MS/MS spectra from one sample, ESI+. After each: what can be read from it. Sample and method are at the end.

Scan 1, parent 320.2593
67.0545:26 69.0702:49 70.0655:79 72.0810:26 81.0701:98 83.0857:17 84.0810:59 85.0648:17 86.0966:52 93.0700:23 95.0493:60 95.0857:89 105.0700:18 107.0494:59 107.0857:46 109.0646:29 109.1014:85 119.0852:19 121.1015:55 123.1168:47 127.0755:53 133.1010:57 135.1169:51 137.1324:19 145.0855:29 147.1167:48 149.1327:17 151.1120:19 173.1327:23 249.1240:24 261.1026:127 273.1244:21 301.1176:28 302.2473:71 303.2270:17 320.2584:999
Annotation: The ion is C20H34NO2+. Observed at 203 s.
Annotated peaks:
67.0545: C5H7+
69.0702: C5H9+
81.0701: C6H9+
83.0857: C6H11+
85.0648: C5H9O+
93.0700: C7H9+
95.0493: C6H7O+
95.0857: C7H11+
105.0700: C8H9+
107.0494: C7H7O+
107.0857: C8H11+
109.0646: C7H9O+
109.1014: C8H13+
119.0852: C9H11+
121.1015: C9H13+
123.1168: C9H15+
127.0755: C7H11O2+
133.1010: C10H13+
135.1169: C10H15+
137.1324: C10H17+
147.1167: C11H15+
149.1327: C11H17+
151.1120: C10H15O+
173.1327: C13H17+
302.2473: C20H32NO+ loss of H2O
320.2584: C20H34NO2+ (precursor)

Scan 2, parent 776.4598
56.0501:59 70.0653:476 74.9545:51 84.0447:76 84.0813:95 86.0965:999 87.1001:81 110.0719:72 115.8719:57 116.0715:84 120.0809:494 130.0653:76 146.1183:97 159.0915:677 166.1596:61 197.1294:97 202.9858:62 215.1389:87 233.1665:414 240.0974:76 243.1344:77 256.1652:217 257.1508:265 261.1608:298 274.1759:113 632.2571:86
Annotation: Ion formula probably C43H62N5O8+. Observed at 205 s.
Annotated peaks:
56.0501: C3H6N+
70.0653: C4H8N+
84.0447: C4H6NO+
84.0813: C5H10N+
86.0965: C5H12N+
110.0719: C5H8N3+
116.0715: C5H10NO2+
130.0653: C9H8N+
146.1183: C7H16NO2+
159.0915: C10H11N2+
166.1596: C11H20N+
197.1294: C10H17N2O2+
215.1389: C10H19N2O3+
233.1665: C14H21N2O+
240.0974: C10H14N3O4+
243.1344: C11H19N2O4+
256.1652: C12H22N3O3+
257.1508: C12H21N2O4+
261.1608: C15H21N2O2+
274.1759: C12H24N3O4+

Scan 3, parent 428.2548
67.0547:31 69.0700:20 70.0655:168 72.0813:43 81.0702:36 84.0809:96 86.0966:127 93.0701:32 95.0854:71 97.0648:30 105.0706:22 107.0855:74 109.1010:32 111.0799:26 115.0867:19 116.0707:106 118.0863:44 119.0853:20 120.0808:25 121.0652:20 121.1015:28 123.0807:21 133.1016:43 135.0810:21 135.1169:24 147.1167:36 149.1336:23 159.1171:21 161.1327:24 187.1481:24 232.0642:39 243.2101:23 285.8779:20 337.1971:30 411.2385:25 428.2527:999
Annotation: Fragments with one fitting formula: 161.1327 C12H17+, 159.1171 C12H15+, 149.1336 C11H17+, 147.1167 C11H15+, 135.1169 C10H15+, 135.0810 C9H11O+, 133.1016 C10H13+, 121.1015 C9H13+, 121.0652 C8H9O+, 119.0853 C9H11+, 118.0863 C5H12NO2+, 116.0707 C5H10NO2+, 115.0867 C5H11N2O+, 109.1010 C8H13+, 107.0855 C8H11+, 105.0706 C8H9+, 95.0854 C7H11+, 93.0701 C7H9+, 86.0966 C5H12N+, 84.0809 C5H10N+, 81.0702 C6H9+, 72.0813 C4H10N+, 70.0655 C4H8N+, 69.0700 C5H9+, 67.0547 C5H7+. Possible markers: 86.0966 (leucine or isoleucine immonium), 84.0809 (lysine or pipecolate immonium), 70.0655 (proline immonium). Candidate ion formulas, none certain: C22H39NO5P+ (100% of fragment height); C24H34N3O4+ (96% of fragment height). Observed at 208 s.

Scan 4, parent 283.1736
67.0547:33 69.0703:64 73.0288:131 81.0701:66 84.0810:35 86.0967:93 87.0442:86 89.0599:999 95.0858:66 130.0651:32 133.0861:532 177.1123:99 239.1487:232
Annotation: [M+H]+ of C12H26O7; probably Hexaethylene glycol, OCCOCCOCCOCCOCCOCCO or a near isomer. Class: Organooxygen compounds. Observed at 212 s.
Annotated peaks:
69.0703: C5H9+
73.0288: C3H5O2+
81.0701: C6H9+
87.0442: C4H7O2+
89.0599: C4H9O2+
95.0858: C7H11+
133.0861: C6H13O3+
177.1123: C8H17O4+
239.1487: C10H23O6+ loss of C2H4O
Candidates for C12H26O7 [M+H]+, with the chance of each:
Hexaethylene glycol, OCCOCCOCCOCCOCCOCCO: 0.43
something else: 0.57

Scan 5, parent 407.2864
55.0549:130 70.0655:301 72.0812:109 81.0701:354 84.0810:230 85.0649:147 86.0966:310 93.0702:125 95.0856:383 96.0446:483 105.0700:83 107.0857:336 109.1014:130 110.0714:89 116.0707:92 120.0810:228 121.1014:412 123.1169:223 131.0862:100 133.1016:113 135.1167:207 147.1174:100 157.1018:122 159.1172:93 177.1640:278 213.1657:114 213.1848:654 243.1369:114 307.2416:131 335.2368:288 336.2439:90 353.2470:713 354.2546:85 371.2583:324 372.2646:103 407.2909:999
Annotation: Fragments with one fitting formula: 159.1172 C12H15+, 157.1018 C12H13+, 147.1174 C11H15+, 135.1167 C10H15+, 133.1016 C10H13+, 131.0862 C10H11+, 123.1169 C9H15+, 121.1014 C9H13+, 116.0707 C5H10NO2+, 109.1014 C8H13+, 107.0857 C8H11+, 105.0700 C8H9+, 95.0856 C7H11+, 93.0702 C7H9+, 86.0966 C5H12N+, 84.0810 C5H10N+, 81.0701 C6H9+, 72.0812 C4H10N+, 70.0655 C4H8N+, 55.0549 C4H7+. Possible markers: 86.0966 (leucine or isoleucine immonium), 84.0810 (lysine or pipecolate immonium), 70.0655 (proline immonium). Observed at 212 s.

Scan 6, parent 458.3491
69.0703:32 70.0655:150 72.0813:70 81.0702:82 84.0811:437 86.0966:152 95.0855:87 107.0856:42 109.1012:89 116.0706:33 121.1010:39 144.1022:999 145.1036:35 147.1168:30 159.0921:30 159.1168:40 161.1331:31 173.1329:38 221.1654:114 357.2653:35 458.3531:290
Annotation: Ion formula probably C25H48NO6+. This spectrum alone may not be enough to confirm it. Observed at 213 s.
Annotated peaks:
70.0655: C4H8N+
72.0813: C4H10N+
81.0702: C6H9+
84.0811: C5H10N+
86.0966: C5H12N+
95.0855: C7H11+
107.0856: C8H11+
109.1012: C8H13+
144.1022: C7H14NO2+
159.1168: C12H15+
458.3531: C25H48NO6+ (precursor)
Candidates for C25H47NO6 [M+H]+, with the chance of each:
CCCCCCCCCCCCCCCC(=O)OCC(C)(C)C(O)C(=O)NCCC(=O)O: 0.25
something else: 0.75

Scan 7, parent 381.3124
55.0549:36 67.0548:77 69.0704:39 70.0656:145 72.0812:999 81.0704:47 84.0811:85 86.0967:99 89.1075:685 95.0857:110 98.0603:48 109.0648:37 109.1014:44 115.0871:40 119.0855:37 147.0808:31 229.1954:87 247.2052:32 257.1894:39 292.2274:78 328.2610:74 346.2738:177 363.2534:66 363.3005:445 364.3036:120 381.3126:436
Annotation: Ion C22H41N2O3+, likely [M+H]+ of C22H40N2O3; structure open. Observed at 213 s.
Annotated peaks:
67.0548: C5H7+
70.0656: C4H8N+
72.0812: C4H10N+
81.0704: C6H9+
84.0811: C5H10N+
86.0967: C5H12N+
89.1075: C4H13N2+
95.0857: C7H11+
98.0603: C5H8NO+
109.1014: C8H13+
292.2274: C18H30NO2+ loss of C4H11NO
346.2738: C22H36NO2+ loss of H2O + NH3
363.3005: C22H39N2O2+ loss of H2O
381.3126: C22H41N2O3+ (precursor)
Candidates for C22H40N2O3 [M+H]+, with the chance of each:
CCCCCC(O)C=CC1CCC(=O)C1CCCCC(=O)NCCCCN (in silico): 0.11
something else: 0.89

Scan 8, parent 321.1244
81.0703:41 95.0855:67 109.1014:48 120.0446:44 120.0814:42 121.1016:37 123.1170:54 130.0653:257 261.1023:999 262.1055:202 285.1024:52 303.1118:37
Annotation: Ion C19H17N2O3+, likely [M+H]+ of C19H16N2O3; structure open. Observed at 214 s.
Annotated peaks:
81.0703: C6H9+
95.0855: C7H11+
120.0446: C7H6NO+
130.0653: C9H8N+
261.1023: C17H13N2O+ loss of C2H4O2
285.1024: C19H13N2O+ loss of 2 H2O
Candidates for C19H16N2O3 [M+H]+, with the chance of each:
CC(=O)CC1(O)c2cc(C)ccc2-n2c1nc1ccccc1c2=O: 0.28
something else: 0.72

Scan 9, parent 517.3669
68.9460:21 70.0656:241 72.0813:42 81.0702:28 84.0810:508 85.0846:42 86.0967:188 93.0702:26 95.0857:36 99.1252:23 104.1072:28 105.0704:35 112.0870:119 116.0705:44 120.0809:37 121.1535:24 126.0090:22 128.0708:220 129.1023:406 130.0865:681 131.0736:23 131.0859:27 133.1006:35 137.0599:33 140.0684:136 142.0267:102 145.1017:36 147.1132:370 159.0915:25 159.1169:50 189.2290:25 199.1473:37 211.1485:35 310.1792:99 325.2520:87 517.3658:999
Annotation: Ion formula probably C30H49N2O5+. Observed at 214 s.
Annotated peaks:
70.0656: C4H8N+
72.0813: C4H10N+
81.0702: C6H9+
84.0810: C5H10N+
86.0967: C5H12N+
95.0857: C7H11+
104.1072: C5H14NO+
105.0704: C8H9+
116.0705: C5H10NO2+
128.0708: C6H10NO2+
129.1023: C6H13N2O+
130.0865: C6H12NO2+
131.0859: C10H11+
133.1006: C10H13+
137.0599: C8H9O2+
142.0267: C6H6O4+•
145.1017: C11H13+
147.1132: C6H15N2O2+
159.1169: C12H15+
199.1473: C15H19+
211.1485: C16H19+
310.1792: C17H26O5+•
325.2520: C23H33O+
517.3658: C30H49N2O5+ (precursor)
Candidates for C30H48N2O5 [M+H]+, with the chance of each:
CC(CCC(=O)NC(CCCCN)C(=O)O)C1CCC2C3CCC4CC(=O)CCC4(C)C3CC(=O)C12C (in silico): 0.10
CC(CCC(=O)NC(CCCCN)C(=O)O)C1CCC2C3C(=O)CC4CCCCC4(C)C3CC(=O)C12C (in silico): 0.04
something else: 0.86

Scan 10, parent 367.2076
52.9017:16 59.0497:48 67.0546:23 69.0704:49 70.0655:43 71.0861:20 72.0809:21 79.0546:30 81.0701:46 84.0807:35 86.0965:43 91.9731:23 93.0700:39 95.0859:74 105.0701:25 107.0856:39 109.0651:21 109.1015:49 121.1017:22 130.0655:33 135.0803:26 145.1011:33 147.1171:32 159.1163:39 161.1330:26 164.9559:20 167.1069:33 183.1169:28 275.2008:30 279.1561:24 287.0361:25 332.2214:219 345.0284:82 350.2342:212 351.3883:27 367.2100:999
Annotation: Fragments with one fitting formula: 161.1330 C12H17+, 159.1163 C12H15+, 147.1171 C11H15+, 145.1011 C11H13+, 130.0655 C9H8N+, 121.1017 C9H13+, 109.1015 C8H13+, 109.0651 C7H9O+, 107.0856 C8H11+, 105.0701 C8H9+, 95.0859 C7H11+, 93.0700 C7H9+, 86.0965 C5H12N+, 84.0807 C5H10N+, 81.0701 C6H9+, 79.0546 C6H7+, 72.0809 C4H10N+, 71.0861 C5H11+, 70.0655 C4H8N+, 69.0704 C5H9+, 67.0546 C5H7+, 59.0497 C3H7O+. Possible markers: 86.0965 (leucine or isoleucine immonium), 84.0807 (lysine or pipecolate immonium), 70.0655 (proline immonium). Observed at 215 s.

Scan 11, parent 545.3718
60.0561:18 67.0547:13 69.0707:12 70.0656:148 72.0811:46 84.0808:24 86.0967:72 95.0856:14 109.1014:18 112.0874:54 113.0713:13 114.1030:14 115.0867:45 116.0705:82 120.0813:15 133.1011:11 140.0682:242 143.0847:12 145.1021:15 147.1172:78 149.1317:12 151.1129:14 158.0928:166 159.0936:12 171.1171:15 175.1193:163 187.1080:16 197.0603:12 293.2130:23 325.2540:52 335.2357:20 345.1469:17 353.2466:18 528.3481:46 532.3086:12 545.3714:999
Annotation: Fragments with one fitting formula: 171.1171 C13H15+, 151.1129 C10H15O+, 147.1172 C11H15+, 145.1021 C11H13+, 116.0705 C5H10NO2+, 115.0867 C5H11N2O+, 113.0713 C5H9N2O+, 109.1014 C8H13+, 95.0856 C7H11+, 86.0967 C5H12N+, 84.0808 C5H10N+, 72.0811 C4H10N+, 70.0656 C4H8N+, 67.0547 C5H7+. Possible markers: 86.0967 (leucine or isoleucine immonium), 70.0656 (proline immonium). Observed at 218 s.

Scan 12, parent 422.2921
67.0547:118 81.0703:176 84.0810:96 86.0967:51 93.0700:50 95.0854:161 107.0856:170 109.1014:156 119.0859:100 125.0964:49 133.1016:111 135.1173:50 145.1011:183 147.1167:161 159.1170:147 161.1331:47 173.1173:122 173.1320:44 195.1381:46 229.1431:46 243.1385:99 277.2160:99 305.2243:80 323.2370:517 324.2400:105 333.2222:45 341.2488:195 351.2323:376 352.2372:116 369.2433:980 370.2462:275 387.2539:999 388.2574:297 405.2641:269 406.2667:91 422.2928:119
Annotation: [M+NH4]+ of C24H36O5; a weak lead is 3a-7,12-diketo-cholanic-acid, CC(CCC(=O)O)C1CCC2C3C(=O)CC4CC(O)CCC4(C)C3CC(=O)C12C or something close to it. Class: Steroids and steroid derivatives. Observed at 220 s.
Annotated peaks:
67.0547: C5H7+
81.0703: C6H9+
93.0700: C7H9+
95.0854: C7H11+
107.0856: C8H11+
109.1014: C8H13+
119.0859: C9H11+
125.0964: C8H13O+
133.1016: C10H13+
135.1173: C10H15+
145.1011: C11H13+
147.1167: C11H15+
159.1170: C12H15+
161.1331: C12H17+
173.1173: C9H17O3+
173.1320: C13H17+
195.1381: C12H19O2+
229.1431: C12H21O4+
277.2160: C18H29O2+
323.2370: C23H31O+ loss of CH9NO4
333.2222: C24H29O+ loss of H11NO4
341.2488: C23H33O2+ loss of CH7NO3
351.2323: C24H31O2+ loss of H9NO3
369.2433: C24H33O3+ loss of 2 H2O + NH3
387.2539: C24H35O4+ loss of H2O + NH3
405.2641: C24H37O5+ loss of NH3
422.2928: C24H40NO5+ (precursor)
Candidates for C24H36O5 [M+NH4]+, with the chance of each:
3a-7,12-diketo-cholanic-acid, CC(CCC(=O)O)C1CCC2C3C(=O)CC4CC(O)CCC4(C)C3CC(=O)C12C: 0.33
3alpha-Hydroxy-1,7-dioxo-5beta-cholan-24-oic Acid, CC(CCC(=O)O)C1CCC2C3C(=O)CC4CC(O)CC(=O)C4(C)C3CCC12C: 0.05
CC(CCC(=O)O)C1CCC2C3CC(=O)C4CC(=O)CCC4(C)C3CC(O)C12C: 0.03
something else: 0.59

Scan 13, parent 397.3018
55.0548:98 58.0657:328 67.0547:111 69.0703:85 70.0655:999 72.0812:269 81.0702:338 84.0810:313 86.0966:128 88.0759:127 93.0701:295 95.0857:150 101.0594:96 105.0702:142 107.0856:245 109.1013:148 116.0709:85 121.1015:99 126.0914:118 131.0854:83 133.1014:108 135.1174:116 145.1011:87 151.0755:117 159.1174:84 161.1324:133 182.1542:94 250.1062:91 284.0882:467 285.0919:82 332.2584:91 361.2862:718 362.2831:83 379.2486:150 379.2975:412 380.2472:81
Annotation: Fragments with one fitting formula: 161.1324 C12H17+, 159.1174 C12H15+, 145.1011 C11H13+, 135.1174 C10H15+, 133.1014 C10H13+, 131.0854 C10H11+, 121.1015 C9H13+, 116.0709 C5H10NO2+, 109.1013 C8H13+, 107.0856 C8H11+, 105.0702 C8H9+, 95.0857 C7H11+, 93.0701 C7H9+, 88.0759 C4H10NO+, 86.0966 C5H12N+, 84.0810 C5H10N+, 81.0702 C6H9+, 72.0812 C4H10N+, 70.0655 C4H8N+, 69.0703 C5H9+, 67.0547 C5H7+, 58.0657 C3H8N+, 55.0548 C4H7+. Possible markers: 84.0810 (lysine or pipecolate immonium), 70.0655 (proline immonium). Observed at 221 s.

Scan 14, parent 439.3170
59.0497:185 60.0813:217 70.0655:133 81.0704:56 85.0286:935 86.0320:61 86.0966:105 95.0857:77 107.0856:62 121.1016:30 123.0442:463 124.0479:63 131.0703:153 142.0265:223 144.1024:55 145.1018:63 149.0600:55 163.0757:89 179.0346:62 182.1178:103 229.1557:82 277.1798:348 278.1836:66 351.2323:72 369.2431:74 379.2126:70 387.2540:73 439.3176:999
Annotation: Ion formula probably C24H43N2O5+. Another ion of the same compound would help confirm this. Observed at 221 s.
Annotated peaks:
59.0497: C3H7O+
60.0813: C3H10N+
70.0655: C4H8N+
81.0704: C6H9+
85.0286: C4H5O2+
86.0966: C5H12N+
95.0857: C7H11+
107.0856: C8H11+
123.0442: C7H7O2+
131.0703: C6H11O3+
142.0265: C6H6O4+•
144.1024: C7H14NO2+
145.1018: C11H13+
149.0600: C9H9O2+
163.0757: C10H11O2+
179.0346: C9H7O4+
182.1178: C10H16NO2+
229.1557: C11H21N2O3+
277.1798: C17H25O3+
439.3176: C24H43N2O5+ (precursor)

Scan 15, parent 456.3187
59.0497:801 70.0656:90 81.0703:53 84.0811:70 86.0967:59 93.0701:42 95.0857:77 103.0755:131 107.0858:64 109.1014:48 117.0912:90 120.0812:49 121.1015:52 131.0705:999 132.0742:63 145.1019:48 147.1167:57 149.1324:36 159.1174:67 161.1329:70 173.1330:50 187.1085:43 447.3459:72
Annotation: Ion C21H46NO9+, likely [M+NH4]+ of C21H42O9; structure open. A better scan would help confirm this. Observed at 222 s.
Annotated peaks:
59.0497: C3H7O+
81.0703: C6H9+
93.0701: C7H9+
95.0857: C7H11+
103.0755: C5H11O2+
107.0858: C8H11+
109.1014: C8H13+
117.0912: C6H13O2+
121.1015: C9H13+
131.0705: C6H11O3+
145.1019: C11H13+
147.1167: C11H15+
159.1174: C12H15+
161.1329: C12H17+
173.1330: C13H17+

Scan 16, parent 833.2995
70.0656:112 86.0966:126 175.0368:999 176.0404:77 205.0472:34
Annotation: Fragments with one fitting formula: 86.0966 C5H12N+, 70.0656 C4H8N+. Observed at 222 s.

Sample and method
Sample origin: Mus musculus
Instrument: QExactive
Strain: DBA/2J
Material: feces
Time: 1 week
Title: Mouse Paroxetine administration
Keywords: fecal metabolome, paroxetine, mouse
Accession: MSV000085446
